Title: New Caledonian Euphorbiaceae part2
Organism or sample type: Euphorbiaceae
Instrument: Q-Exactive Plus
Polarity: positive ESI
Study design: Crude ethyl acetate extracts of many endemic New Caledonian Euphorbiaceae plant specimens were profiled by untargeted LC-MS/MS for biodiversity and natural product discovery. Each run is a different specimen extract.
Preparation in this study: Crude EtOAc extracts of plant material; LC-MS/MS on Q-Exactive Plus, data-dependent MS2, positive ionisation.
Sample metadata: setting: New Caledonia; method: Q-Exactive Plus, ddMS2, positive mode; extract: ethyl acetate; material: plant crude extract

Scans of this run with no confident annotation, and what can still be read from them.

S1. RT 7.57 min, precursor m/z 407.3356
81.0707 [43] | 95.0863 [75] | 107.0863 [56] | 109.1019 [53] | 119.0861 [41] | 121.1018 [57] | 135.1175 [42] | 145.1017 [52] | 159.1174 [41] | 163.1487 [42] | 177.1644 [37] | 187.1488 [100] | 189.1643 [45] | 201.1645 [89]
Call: Fragments with one fitting formula: 109.1019 C8H13+, 107.0863 C8H11+, 95.0863 C7H11+.

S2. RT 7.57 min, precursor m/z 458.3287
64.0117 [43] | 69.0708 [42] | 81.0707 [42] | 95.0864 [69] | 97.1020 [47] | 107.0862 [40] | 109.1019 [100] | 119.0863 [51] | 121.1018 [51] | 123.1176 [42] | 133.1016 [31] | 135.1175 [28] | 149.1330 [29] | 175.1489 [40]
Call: Fragments with one fitting formula: 119.0863 C9H11+, 109.1019 C8H13+, 95.0864 C7H11+.

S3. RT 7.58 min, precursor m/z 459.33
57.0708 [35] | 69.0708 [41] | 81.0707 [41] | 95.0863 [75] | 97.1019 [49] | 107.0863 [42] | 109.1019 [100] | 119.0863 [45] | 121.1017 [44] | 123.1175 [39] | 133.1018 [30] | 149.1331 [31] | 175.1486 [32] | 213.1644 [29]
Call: Fragments with one fitting formula: 109.1019 C8H13+, 97.1019 C7H13+, 95.0863 C7H11+.

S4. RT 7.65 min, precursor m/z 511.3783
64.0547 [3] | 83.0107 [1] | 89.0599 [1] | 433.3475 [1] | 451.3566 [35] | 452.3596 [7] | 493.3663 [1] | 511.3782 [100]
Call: Unknown.

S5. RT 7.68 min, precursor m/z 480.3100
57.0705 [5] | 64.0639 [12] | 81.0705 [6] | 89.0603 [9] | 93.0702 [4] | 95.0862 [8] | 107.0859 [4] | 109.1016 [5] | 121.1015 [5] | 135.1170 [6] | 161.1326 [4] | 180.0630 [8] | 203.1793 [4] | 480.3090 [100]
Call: Fragments with one fitting formula: 95.0862 C7H11+, 89.0603 C4H9O2+, 81.0705 C6H9+. Possible markers: 89.0603 (polyethylene glycol unit).

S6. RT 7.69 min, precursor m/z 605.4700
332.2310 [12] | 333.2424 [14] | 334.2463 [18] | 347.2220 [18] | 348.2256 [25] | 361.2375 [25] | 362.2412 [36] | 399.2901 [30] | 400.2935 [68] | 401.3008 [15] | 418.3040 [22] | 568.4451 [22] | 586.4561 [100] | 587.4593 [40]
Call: No annotation.

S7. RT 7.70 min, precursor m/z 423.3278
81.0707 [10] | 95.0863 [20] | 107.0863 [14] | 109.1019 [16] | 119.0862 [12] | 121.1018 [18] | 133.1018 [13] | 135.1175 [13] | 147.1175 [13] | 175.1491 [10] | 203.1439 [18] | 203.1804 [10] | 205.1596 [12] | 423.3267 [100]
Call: Fragments with one fitting formula: 109.1019 C8H13+, 107.0863 C8H11+, 95.0863 C7H11+.

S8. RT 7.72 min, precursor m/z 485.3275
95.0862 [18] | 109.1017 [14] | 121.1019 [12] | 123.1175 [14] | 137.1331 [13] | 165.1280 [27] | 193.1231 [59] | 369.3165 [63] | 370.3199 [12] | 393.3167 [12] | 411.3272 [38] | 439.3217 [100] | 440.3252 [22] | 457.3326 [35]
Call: Fragments with one fitting formula: 165.1280 C11H17O+, 109.1017 C8H13+, 95.0862 C7H11+.
